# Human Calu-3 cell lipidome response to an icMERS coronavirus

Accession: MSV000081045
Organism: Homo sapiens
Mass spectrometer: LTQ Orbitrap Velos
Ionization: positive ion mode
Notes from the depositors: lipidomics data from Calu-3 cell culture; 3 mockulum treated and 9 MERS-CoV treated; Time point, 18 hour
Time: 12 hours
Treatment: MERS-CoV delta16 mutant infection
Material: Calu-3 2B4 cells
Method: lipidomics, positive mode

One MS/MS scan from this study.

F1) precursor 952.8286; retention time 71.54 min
major [>50%]: 605.6617 [C42H85O+] | moderate [15-50%]: 607.6613 / 651.6125 / 653.6548 / 935.8822 | minor [<15%]: 295.2606 / 311.2510 / 313.2716 / 341.3475 / 631.6587 / 633.6853 / 679.6469
Call: Ion formula probably C61H110NO6+. A better scan would help confirm this.
